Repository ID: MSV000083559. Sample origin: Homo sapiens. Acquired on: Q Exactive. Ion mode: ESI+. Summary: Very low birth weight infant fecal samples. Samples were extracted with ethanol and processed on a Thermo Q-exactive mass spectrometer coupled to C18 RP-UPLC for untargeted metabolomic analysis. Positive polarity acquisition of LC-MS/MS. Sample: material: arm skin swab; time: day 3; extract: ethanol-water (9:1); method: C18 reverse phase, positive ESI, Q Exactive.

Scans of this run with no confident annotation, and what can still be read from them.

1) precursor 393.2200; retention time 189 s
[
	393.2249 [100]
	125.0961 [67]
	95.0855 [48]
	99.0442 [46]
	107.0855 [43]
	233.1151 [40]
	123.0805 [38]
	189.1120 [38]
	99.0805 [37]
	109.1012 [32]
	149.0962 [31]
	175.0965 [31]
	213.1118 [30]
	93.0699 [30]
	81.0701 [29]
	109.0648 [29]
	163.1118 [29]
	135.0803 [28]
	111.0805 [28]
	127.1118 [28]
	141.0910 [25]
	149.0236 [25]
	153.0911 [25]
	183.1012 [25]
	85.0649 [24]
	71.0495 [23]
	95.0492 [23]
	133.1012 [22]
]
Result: Small ions: 133.1012 C10H13+, 109.1012 C8H13+, 107.0855 C8H11+, 95.0855 C7H11+, 93.0699 C7H9+, 81.0701 C6H9+, 71.0495 C4H7O+. Formula: undetermined. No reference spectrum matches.

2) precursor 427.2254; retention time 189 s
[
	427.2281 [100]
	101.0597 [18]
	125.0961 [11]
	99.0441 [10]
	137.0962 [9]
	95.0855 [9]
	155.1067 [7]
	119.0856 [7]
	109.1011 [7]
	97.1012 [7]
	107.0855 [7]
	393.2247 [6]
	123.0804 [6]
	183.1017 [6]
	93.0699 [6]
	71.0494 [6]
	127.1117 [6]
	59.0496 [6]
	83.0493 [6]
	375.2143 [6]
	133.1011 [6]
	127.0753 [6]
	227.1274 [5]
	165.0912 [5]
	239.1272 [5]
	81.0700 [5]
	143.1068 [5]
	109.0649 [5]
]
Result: Small ions: 133.1011 C10H13+, 119.0856 C9H11+, 109.1011 C8H13+, 107.0855 C8H11+, 97.1012 C7H13+, 95.0855 C7H11+, 93.0699 C7H9+, 81.0700 C6H9+, 71.0494 C4H7O+, 59.0496 C3H7O+. Ranked ion formulas (unconfirmed): C22H36O6P+ (100% of fragment height). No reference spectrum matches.

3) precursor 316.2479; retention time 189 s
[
	149.0597 [100] "C9H9O2+"
	175.0965 [74] "C8H15O4+"
	83.0856 [62] "C6H11+"
	129.0909 [45] "C7H13O2+"
	111.0804 [44] "C7H11O+"
	125.0961 [30]
	157.0860 [23] "C8H13O3+"
	189.1120 [21] "C9H17O4+"
	97.1012 [19] "C7H13+"
	105.0335 [18] "C7H5O+"
	150.0631 [14]
	95.0855 [14] "C7H11+"
	55.0547 [13] "C4H7+"
	93.0699 [11] "C7H9+"
	59.0496 [11] "C3H7O+"
	107.0855 [10] "C8H11+"
	69.0702 [10] "C5H9+"
	81.0700 [10] "C6H9+"
	139.0752 [10] "C8H11O2+"
	67.0545 [8] "C5H7+"
	109.1012 [8] "C8H13+"
	143.1066 [7] "C8H15O2+"
	99.0804 [6] "C6H11O+"
	109.0649 [5] "C7H9O+"
	123.0805 [5]
	209.0600 [5]
	97.0648 [5] "C6H9O+"
	281.1749 [5]
]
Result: The ion is C17H34NO4+. A better scan would help confirm this. (p = 0.98)

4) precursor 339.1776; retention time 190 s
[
	339.1781 [100] "precursor"
	109.0648 [13] "C7H9O+"
	125.0961 [13]
	107.0854 [11] "C8H11+"
	95.0856 [11] "C7H11+"
	99.0440 [11] "C5H7O2+"
	109.1012 [11] "C8H13+"
	123.0804 [11]
	93.0700 [11] "C7H9+"
	81.0700 [11] "C6H9+"
	153.0910 [10] "C9H13O2+"
	99.0804 [10] "C6H11O+"
	151.0753 [9] "C9H11O2+"
	169.0863 [9] "C9H13O3+"
	135.0805 [8] "C9H11O+"
	151.1118 [8] "C10H15O+"
	133.1012 [8] "C10H13+"
	303.1947 [8]
	101.0597 [8] "C5H9O2+"
	71.0859 [8] "C5H11+"
	321.2056 [8]
	165.0910 [8] "C10H13O2+"
	119.0854 [7] "C9H11+"
	127.1116 [7] "C8H15O+"
	111.0804 [7] "C7H11O+"
	71.0495 [7] "C4H7O+"
	149.0963 [7] "C10H13O+"
	85.0649 [7] "C5H9O+"
]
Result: Ion C16H28NaO6+, likely [M+Na]+ of C16H28O6; structure open. This ion alone may not settle the call. (p = 0.89)

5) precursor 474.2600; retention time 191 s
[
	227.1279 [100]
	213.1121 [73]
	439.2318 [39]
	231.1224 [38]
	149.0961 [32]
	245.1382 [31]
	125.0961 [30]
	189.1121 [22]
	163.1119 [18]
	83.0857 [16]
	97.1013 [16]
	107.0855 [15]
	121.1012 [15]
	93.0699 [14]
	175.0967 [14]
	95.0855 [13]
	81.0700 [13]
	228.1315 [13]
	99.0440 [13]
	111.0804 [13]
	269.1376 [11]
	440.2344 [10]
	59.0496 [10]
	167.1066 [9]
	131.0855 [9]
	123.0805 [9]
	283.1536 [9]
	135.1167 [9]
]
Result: Small ions: 135.1167 C10H15+, 131.0855 C10H11+, 121.1012 C9H13+, 107.0855 C8H11+, 97.1013 C7H13+, 95.0855 C7H11+, 93.0699 C7H9+, 83.0857 C6H11+, 81.0700 C6H9+, 59.0496 C3H7O+. Formula: undetermined. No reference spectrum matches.

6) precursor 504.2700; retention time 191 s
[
	227.1279 [100] "C12H19O4+"
	245.1380 [73] "C12H21O5+"
	125.0960 [62]
	299.1481 [47] "C15H23O6+"
	189.1120 [46] "C9H17O4+"
	97.1012 [33] "C7H13+"
	469.2426 [32]
	133.1012 [28] "C10H13+"
	107.0855 [23] "C8H11+"
	81.0700 [18] "C6H9+"
	93.0698 [17] "C7H9+"
	161.0959 [17] "C11H13O+"
	99.0441 [16] "C5H7O2+"
	228.1308 [16]
	151.1118 [15] "C10H15O+"
	83.0855 [15] "C6H11+"
	109.1011 [15] "C8H13+"
	179.1069 [14] "C11H15O2+"
	171.1016 [14] "C9H15O3+"
	95.0855 [14] "C7H11+"
	225.1124 [13] "C12H17O4+"
	143.1064 [13] "C8H15O2+"
	59.0496 [13] "C3H7O+"
	97.0648 [13] "C6H9O+"
	153.0911 [13] "C9H13O2+"
	123.0803 [12]
	163.1119 [12] "C11H15O+"
	121.1012 [11] "C9H13+"
]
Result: [M+K]+ of C26H43NO6; a weak lead is glycocholic acid, CC(CCC(=O)NCC(=O)O)C1CCC2C3C(O)CC4CC(O)CCC4(C)C3CC(O)C12C or something close to it. This ion alone may not settle the call. (p = 0.57)

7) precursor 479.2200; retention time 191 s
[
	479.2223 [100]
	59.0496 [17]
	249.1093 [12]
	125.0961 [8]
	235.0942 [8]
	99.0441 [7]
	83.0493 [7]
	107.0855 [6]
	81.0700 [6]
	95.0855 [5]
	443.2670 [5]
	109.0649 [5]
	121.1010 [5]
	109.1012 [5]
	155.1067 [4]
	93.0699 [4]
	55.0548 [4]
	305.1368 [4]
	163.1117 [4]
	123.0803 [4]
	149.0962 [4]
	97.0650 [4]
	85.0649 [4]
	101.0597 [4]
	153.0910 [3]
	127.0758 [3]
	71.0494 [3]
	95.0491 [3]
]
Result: Small ions: 127.0758 C7H11O2+, 121.1010 C9H13+, 109.1012 C8H13+, 107.0855 C8H11+, 95.0855 C7H11+, 93.0699 C7H9+, 81.0700 C6H9+, 71.0494 C4H7O+, 59.0496 C3H7O+, 55.0548 C4H7+. Formula: undetermined. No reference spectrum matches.

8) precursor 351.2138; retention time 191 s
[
	351.2147 [100] "precursor"
	125.0960 [4]
	99.0440 [4] "C5H7O2+"
	333.2054 [4] "C20H29O4+"
	81.0700 [4] "C6H9+"
	123.0804 [4]
	109.1011 [3] "C8H13+"
	95.0855 [3] "C7H11+"
	107.0855 [3] "C8H11+"
	223.1322 [3] "C13H19O3+"
	99.0805 [3] "C6H11O+"
	93.0699 [3] "C7H9+"
	109.0648 [3] "C7H9O+"
	67.0546 [3] "C5H7+"
	121.1012 [3] "C9H13+"
	165.0902 [3] "C10H13O2+"
	119.0856 [3] "C9H11+"
	183.1015 [2] "C10H15O3+"
	163.1115 [2] "C11H15O+"
	145.1010 [2] "C11H13+"
	135.0804 [2] "C9H11O+"
	97.0648 [2] "C6H9O+"
	133.1010 [2] "C10H13+"
	149.0962 [2] "C10H13O+"
	71.0858 [2] "C5H11+"
	83.0493 [2] "C5H7O+"
	111.0803 [2] "C7H11O+"
	149.0596 [2] "C9H9O2+"
]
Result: Ion C20H31O5+, likely [M+H]+ of C20H30O5; structure open. A better scan would help confirm this. (p = 0.74)

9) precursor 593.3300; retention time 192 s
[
	227.1279 [100] "C12H19O4+"
	125.0962 [98]
	245.1387 [64] "C12H21O5+"
	593.3282 [61] "precursor"
	189.1120 [60] "C9H17O4+"
	97.1012 [51] "C7H13+"
	83.0856 [40] "C6H11+"
	213.1119 [38] "C11H17O4+"
	95.0855 [37] "C7H11+"
	123.0803 [34]
	81.0701 [34] "C6H9+"
	107.0855 [31] "C8H11+"
	111.0803 [31] "C7H11O+"
	97.0650 [31] "C6H9O+"
	139.0754 [30] "C8H11O2+"
	59.0497 [29] "C3H7O+"
	109.1012 [28] "C8H13+"
	67.0545 [27] "C5H7+"
	55.0548 [26] "C4H7+"
	93.0699 [25] "C7H9+"
	109.0649 [25] "C7H9O+"
	95.0493 [24] "C6H7O+"
	231.1219 [23] "C11H19O5+"
	135.0808 [22] "C9H11O+"
	175.0965 [22] "C8H15O4+"
	153.0910 [22] "C9H13O2+"
	125.0595 [21] "C7H9O2+"
	171.1015 [21] "C9H15O3+"
]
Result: Ion formula probably C32H49O10+. This ion alone may not settle the call. (p = 0.55)

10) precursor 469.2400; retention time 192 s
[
	469.2394 [100] "precursor"
	125.0961 [28]
	97.1012 [18] "C7H13+"
	99.0441 [16] "C5H7O2+"
	225.1103 [15] "C10H18NaO4+"
	189.1116 [15] "C9H17O4+"
	95.0855 [14] "C7H11+"
	211.0943 [14] "C9H16NaO4+"
	107.0856 [13] "C8H11+"
	227.1277 [12] "C12H19O4+"
	123.0806 [12]
	133.1011 [12] "C10H13+"
	165.0910 [11] "C10H13O2+"
	281.1359 [11] "C13H22NaO5+"
	81.0700 [10] "C6H9+"
	183.1016 [10] "C10H15O3+"
	93.0699 [10] "C7H9+"
	83.0857 [9] "C6H11+"
	161.0961 [9] "C11H13O+"
	135.0804 [9] "C9H11O+"
	267.1205 [9] "C12H20NaO5+"
	109.0649 [8] "C7H9O+"
	55.0547 [8] "C4H7+"
	109.1013 [8] "C8H13+"
	121.1012 [8] "C9H13+"
	151.1116 [8] "C10H15O+"
	153.0911 [8] "C9H13O2+"
	89.0597 [7] "C4H9O2+"
]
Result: Ion formula probably C22H38NaO9+. (p = 0.65)

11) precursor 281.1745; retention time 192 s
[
	123.0440 [100] "C7H7O2+"
	281.1736 [94] "precursor"
	263.1638 [85] "C16H23O3+"
	95.0855 [69] "C7H11+"
	81.0700 [69] "C6H9+"
	99.0441 [67] "C5H7O2+"
	107.0855 [50] "C8H11+"
	133.1012 [49] "C10H13+"
	109.1011 [48] "C8H13+"
	123.0803 [47]
	121.1013 [44] "C9H13+"
	125.0960 [43]
	93.0699 [42] "C7H9+"
	67.0546 [38] "C5H7+"
	71.0858 [36] "C5H11+"
	217.1590 [36] "C15H21O+"
	137.0961 [36] "C9H13O+"
	111.0804 [35] "C7H11O+"
	119.0855 [34] "C9H11+"
	99.0805 [34] "C6H11O+"
	165.0909 [33] "C10H13O2+"
	263.2000 [33]
	69.0702 [33] "C5H9+"
	189.1636 [32] "C14H21+"
	135.1169 [32] "C10H15+"
	71.0495 [32] "C4H7O+"
	109.0649 [32] "C7H9O+"
	147.1170 [30] "C11H15+"
]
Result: The ion is C16H25O4+. A better scan would help confirm this. (p = 0.96)

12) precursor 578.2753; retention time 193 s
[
	201.1273 [100] "C14H17O+"
	143.0856 [99] "C11H11+"
	95.0492 [75] "C6H7O+"
	159.1169 [35] "C12H15+"
	183.1168 [23] "C14H15+"
	117.0699 [22] "C9H9+"
	261.1483 [21] "C16H21O3+"
	131.0855 [19] "C10H11+"
	81.0701 [18] "C6H9+"
	125.0961 [17]
	202.1307 [17]
	147.0803 [14] "C10H11O+"
	157.1012 [13] "C12H13+"
	155.0855 [12] "C12H11+"
	121.0647 [12] "C8H9O+"
	144.0888 [11]
	83.0493 [11] "C5H7O+"
	91.0542 [11] "C7H7+"
	227.1276 [11] "C12H19O4+"
	321.1696 [10] "C18H25O5+"
	107.0855 [9] "C8H11+"
	119.0856 [9] "C9H11+"
	129.0699 [9] "C10H9+"
	93.0699 [8] "C7H9+"
	79.0544 [8] "C6H7+"
	105.0699 [7] "C8H9+"
	381.1913 [7] "C20H29O7+"
	109.0649 [7] "C7H9O+"
]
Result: Ion C26H44NO13+, likely [M+NH4]+ of C26H40O13; structure open. (p = 0.88)

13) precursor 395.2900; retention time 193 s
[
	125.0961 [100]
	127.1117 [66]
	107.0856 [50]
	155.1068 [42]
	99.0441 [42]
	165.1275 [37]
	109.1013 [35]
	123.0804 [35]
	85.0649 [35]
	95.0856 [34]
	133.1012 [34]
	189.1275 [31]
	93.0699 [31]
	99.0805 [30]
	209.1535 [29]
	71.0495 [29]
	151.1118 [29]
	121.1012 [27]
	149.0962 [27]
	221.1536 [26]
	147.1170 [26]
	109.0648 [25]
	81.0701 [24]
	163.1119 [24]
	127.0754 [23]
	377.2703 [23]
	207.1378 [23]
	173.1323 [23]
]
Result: Small ions: 173.1323 C13H17+, 147.1170 C11H15+, 133.1012 C10H13+, 121.1012 C9H13+, 109.1013 C8H13+, 107.0856 C8H11+, 95.0856 C7H11+, 93.0699 C7H9+, 81.0701 C6H9+, 71.0495 C4H7O+. Formula: undetermined. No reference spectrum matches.

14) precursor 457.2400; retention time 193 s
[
	213.1120 [100] "C11H17O4+"
	227.1279 [91] "C12H19O4+"
	125.0962 [69]
	99.0441 [61] "C5H7O2+"
	163.1117 [56] "C11H15O+"
	107.0856 [55] "C8H11+"
	123.0805 [45]
	95.0856 [44] "C7H11+"
	59.0496 [40] "C3H7O+"
	111.0804 [40] "C7H11O+"
	93.0700 [38] "C7H9+"
	133.1011 [38] "C10H13+"
	83.0857 [38] "C6H11+"
	253.1431 [37] "C14H21O4+"
	149.0962 [37] "C10H13O+"
	439.2320 [36] "C21H36NaO8+"
	109.0649 [35] "C7H9O+"
	135.1167 [35] "C10H15+"
	81.0701 [34] "C6H9+"
	231.1218 [34] "C11H19O5+"
	109.1012 [32] "C8H13+"
	121.1011 [31] "C9H13+"
	153.0910 [30] "C9H13O2+"
	127.1118 [28] "C8H15O+"
	127.0753 [27] "C7H11O2+"
	143.1066 [27] "C8H15O2+"
	155.1067 [27] "C9H15O2+"
	95.0491 [26] "C6H7O+"
]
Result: Ion formula probably C21H38NaO9+. This ion alone may not settle the call. (p = 0.85)

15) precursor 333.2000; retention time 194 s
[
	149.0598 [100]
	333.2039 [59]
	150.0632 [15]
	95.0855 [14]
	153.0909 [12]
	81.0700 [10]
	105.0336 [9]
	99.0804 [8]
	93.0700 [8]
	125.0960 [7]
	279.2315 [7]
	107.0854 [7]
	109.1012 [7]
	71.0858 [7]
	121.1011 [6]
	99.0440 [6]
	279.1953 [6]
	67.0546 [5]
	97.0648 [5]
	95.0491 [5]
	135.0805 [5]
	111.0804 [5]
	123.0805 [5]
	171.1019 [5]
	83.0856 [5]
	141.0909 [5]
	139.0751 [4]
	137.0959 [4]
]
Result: Small ions: 121.1011 C9H13+, 109.1012 C8H13+, 107.0854 C8H11+, 95.0855 C7H11+, 93.0700 C7H9+, 81.0700 C6H9+, 71.0858 C5H11+, 67.0546 C5H7+. Ranked ion formulas (unconfirmed): C15H29N2O6+ (92% of fragment height). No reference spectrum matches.

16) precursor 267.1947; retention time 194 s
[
	249.1483 [100]
	249.1847 [94] "C16H25O2+"
	181.1223 [83] "C11H17O2+"
	81.0700 [80] "C6H9+"
	95.0856 [79] "C7H11+"
	99.0805 [79] "C6H11O+"
	107.0855 [76] "C8H11+"
	123.0803 [76]
	71.0858 [75] "C5H11+"
	121.1012 [74] "C9H13+"
	99.0440 [66] "C5H7O2+"
	267.1949 [64] "precursor"
	93.0699 [61] "C7H9+"
	109.1013 [59] "C8H13+"
	109.0647 [59] "C7H9O+"
	163.1117 [54] "C11H15O+"
	85.0649 [52] "C5H9O+"
	231.1377 [52]
	133.1010 [51] "C10H13+"
	139.1118 [48] "C9H15O+"
	69.0702 [47] "C5H9+"
	149.0962 [47] "C10H13O+"
	125.0962 [46]
	151.1118 [46] "C10H15O+"
	209.1176 [46] "C12H17O3+"
	207.1380 [43] "C13H19O2+"
	191.1073 [41]
	221.1541 [41] "C14H21O2+"
]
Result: The ion is C16H27O3+. (p = 1.00)

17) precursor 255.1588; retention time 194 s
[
	195.1379 [100] "C12H19O2+"
	109.1012 [17] "C8H13+"
	196.1413 [15]
	139.0753 [12] "C8H11O2+"
	149.1325 [11] "C11H17+"
	151.1481 [11] "C11H19+"
	57.0703 [10] "C4H9+"
	255.1588 [10] "precursor"
	167.1431 [8] "C11H19O+"
	95.0856 [7] "C7H11+"
	137.0961 [6] "C9H13O+"
	159.0206 [5]
	125.0961 [5]
]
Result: Ion C14H23O4+, likely [M+H]+ of C14H22O4; structure open. (p = 0.90)

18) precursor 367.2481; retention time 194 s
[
	275.2002 [100] "C18H27O2+"
	99.0440 [62] "C5H7O2+"
	180.9896 [43]
	149.0962 [39] "C10H13O+"
	107.0855 [36] "C8H11+"
	81.0701 [26] "C6H9+"
	93.0699 [24] "C7H9+"
	119.0856 [23] "C9H11+"
	125.0961 [23]
	133.1011 [23] "C10H13+"
	107.0491 [23] "C7H7O+"
	349.2381 [23] "C21H33O4+"
	79.0544 [22] "C6H7+"
	95.0855 [22] "C7H11+"
	276.2035 [21]
	109.1011 [21] "C8H13+"
	137.0961 [21] "C9H13O+"
	67.0546 [21] "C5H7+"
	147.1167 [20] "C11H15+"
	105.0699 [20] "C8H9+"
	55.0547 [18] "C4H7+"
	163.1118 [17] "C11H15O+"
	71.0495 [17] "C4H7O+"
	121.1012 [17] "C9H13+"
	97.1012 [15] "C7H13+"
	95.0491 [15] "C6H7O+"
	85.0649 [15] "C5H9O+"
	123.0804 [14]
]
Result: A weak lead: MG 18:4;O, C21H34O5, [M+H]+. (p = 0.68)

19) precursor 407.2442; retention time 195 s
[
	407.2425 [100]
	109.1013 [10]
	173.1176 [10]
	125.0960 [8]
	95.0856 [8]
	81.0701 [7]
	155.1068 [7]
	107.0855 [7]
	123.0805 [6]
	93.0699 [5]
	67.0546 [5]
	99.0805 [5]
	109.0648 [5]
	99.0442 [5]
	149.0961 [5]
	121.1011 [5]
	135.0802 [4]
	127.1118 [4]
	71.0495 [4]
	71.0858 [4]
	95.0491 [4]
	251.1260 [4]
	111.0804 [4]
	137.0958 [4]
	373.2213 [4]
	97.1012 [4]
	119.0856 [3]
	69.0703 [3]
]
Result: Small ions: 173.1176 C9H17O3+, 121.1011 C9H13+, 119.0856 C9H11+, 109.1013 C8H13+, 107.0855 C8H11+, 97.1012 C7H13+, 95.0856 C7H11+, 93.0699 C7H9+, 81.0701 C6H9+, 71.0858 C5H11+, 71.0495 C4H7O+, 69.0703 C5H9+, 67.0546 C5H7+. Ranked ion formulas (unconfirmed): C23H35O6+ (100% of fragment height). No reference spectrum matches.
